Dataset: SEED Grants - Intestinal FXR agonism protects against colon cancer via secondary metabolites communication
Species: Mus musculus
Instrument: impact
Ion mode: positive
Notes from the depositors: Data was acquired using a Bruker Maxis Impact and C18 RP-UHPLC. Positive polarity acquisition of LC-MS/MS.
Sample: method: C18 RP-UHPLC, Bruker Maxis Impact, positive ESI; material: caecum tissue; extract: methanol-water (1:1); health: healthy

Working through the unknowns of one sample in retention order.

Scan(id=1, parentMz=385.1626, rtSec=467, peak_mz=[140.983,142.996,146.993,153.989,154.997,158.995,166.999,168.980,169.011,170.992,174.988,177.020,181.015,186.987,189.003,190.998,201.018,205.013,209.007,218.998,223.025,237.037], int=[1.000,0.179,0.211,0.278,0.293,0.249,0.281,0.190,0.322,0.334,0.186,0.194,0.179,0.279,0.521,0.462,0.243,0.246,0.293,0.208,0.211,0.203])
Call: Likely metal adduct ion. (p = 0.65)

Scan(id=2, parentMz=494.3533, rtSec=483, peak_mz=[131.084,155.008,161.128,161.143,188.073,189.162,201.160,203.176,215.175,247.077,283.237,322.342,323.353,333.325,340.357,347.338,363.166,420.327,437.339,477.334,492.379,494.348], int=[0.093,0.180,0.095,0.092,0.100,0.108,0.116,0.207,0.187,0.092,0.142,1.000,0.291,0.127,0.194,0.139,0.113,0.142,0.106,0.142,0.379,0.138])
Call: Tentative composition C25H53NO6P+. This scan alone may not settle the call.

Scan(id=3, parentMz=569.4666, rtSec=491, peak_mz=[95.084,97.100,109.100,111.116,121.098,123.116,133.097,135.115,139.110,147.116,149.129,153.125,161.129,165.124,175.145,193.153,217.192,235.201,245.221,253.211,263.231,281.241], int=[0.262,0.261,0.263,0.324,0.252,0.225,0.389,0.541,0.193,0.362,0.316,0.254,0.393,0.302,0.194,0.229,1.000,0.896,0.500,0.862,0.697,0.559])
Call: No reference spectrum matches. Formula: undetermined. Low-mass fragments fit 111.116 C8H15+, 97.100 C7H13+.

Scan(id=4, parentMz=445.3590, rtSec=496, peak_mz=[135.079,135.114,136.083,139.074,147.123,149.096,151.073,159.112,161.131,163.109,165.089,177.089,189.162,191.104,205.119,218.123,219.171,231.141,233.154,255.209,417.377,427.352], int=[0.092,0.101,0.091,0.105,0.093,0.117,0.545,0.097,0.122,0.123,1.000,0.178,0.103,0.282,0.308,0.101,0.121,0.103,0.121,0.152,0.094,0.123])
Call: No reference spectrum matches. Ranked ion formulas (unconfirmed): C24H49N2O5+ (score 0.28, explains 89%). Neutral losses: H2O to 427.352. Low-mass fragments fit 147.123 C5H15N4O+.

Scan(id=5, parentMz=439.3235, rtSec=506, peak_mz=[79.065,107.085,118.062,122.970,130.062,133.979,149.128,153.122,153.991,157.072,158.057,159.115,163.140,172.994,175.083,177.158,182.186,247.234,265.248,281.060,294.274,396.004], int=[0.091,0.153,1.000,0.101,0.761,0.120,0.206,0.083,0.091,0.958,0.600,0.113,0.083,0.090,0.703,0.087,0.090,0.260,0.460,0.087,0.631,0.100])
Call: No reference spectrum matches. Formula: undetermined.

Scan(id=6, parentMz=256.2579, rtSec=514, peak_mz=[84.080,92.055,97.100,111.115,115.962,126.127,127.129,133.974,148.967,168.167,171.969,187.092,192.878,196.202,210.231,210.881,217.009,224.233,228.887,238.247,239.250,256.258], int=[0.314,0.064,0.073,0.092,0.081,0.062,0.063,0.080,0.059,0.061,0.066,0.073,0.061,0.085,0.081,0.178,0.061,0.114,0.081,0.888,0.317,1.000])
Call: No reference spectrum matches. Formula: undetermined. Neutral losses: H2O to 238.247, CH4O to 224.233.

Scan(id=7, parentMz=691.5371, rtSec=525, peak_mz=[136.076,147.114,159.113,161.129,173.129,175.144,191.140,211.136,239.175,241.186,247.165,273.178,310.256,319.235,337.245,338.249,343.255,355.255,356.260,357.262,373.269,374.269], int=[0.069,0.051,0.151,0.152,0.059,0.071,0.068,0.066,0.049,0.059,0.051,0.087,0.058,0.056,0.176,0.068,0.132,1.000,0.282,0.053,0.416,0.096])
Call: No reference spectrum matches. Ranked ion formulas (unconfirmed): C37H76N2O7P+ (score 0.13, explains 97%).

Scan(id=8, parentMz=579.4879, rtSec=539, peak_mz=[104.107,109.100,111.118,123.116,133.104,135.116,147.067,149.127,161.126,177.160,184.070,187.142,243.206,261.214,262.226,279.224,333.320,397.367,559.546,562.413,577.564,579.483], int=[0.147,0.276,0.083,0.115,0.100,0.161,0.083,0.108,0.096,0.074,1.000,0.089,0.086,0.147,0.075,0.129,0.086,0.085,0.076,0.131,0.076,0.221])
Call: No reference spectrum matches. Formula: undetermined. Low-mass fragments fit 111.118 C8H15+, 104.107 C5H14NO+.

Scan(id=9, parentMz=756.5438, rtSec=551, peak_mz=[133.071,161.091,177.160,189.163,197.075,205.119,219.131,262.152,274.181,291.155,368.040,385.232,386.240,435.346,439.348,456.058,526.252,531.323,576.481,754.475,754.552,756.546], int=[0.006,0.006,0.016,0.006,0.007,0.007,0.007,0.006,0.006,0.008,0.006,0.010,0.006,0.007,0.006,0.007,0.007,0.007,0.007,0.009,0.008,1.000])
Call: Tentative composition C42H79NO8P+. This scan alone may not settle the call.

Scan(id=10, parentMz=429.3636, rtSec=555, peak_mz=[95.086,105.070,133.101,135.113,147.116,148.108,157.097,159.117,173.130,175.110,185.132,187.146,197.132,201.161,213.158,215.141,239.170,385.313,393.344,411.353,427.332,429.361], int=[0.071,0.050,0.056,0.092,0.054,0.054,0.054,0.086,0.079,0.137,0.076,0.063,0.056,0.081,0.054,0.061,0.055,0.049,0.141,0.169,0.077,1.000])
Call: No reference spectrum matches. Ranked ion formulas (unconfirmed): C24H49N2O4+ (score 0.81, explains 91%). The first would be C24H48N2O4 as [M+H]+. If C24H49N2O4+: main product ions: 411.353 C24H47N2O3+, 393.344 C24H45N2O2+, 213.158 C11H21N2O2+, 201.161 C10H21N2O2+, 197.132 C15H17+, 187.146 C14H19+, 185.132 C14H17+, 175.110 C12H15O+, 173.130 C8H17N2O2+, 159.117 C12H15+, 157.097 C7H13N2O2+, 147.116 C11H15+, 135.113 C5H15N2O2+, 133.101 C10H13+, 105.070 C8H9+, 95.086 C7H11+. Neutral losses: H2O to 411.353, 2 H2O to 393.344.

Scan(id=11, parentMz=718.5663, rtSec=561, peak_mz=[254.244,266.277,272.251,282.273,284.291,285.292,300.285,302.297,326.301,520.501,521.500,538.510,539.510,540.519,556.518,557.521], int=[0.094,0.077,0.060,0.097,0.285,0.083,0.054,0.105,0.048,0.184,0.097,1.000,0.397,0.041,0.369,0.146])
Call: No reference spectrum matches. Formula: undetermined. Neutral losses: C6H10O5 to 556.518, C6H12O6 to 538.510.

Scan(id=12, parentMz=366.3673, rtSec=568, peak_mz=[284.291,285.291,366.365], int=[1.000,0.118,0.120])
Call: The ion is C24H48NO+. This scan alone may not settle the call. Much of the strong signal is not assigned to this ion.

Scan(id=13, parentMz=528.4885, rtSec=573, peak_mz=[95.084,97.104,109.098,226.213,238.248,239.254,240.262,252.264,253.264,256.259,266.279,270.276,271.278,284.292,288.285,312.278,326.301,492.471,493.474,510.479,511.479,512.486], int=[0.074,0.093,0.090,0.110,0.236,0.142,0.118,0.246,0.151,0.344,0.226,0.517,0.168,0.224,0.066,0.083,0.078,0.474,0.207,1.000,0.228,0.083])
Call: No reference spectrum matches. Ranked ion formulas (unconfirmed): C32H67NO2P+ (score 0.32, explains 43%). Neutral losses: H2O to 510.479, 2 H2O to 492.471.

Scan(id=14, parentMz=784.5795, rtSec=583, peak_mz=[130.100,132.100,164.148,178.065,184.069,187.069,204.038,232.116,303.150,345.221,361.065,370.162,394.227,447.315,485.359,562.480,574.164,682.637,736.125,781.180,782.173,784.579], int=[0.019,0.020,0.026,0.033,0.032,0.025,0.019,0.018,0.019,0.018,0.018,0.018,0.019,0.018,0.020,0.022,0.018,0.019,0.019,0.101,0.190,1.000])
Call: Tentative composition C44H83NO8P+.

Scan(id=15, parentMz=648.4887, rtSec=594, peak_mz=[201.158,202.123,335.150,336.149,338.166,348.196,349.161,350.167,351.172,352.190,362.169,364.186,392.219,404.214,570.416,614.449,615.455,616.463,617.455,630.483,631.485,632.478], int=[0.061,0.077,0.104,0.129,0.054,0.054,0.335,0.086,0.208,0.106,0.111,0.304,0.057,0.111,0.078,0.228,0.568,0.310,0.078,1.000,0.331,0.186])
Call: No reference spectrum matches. Formula: undetermined. Neutral losses: H2O to 630.483, CH4O to 616.463.
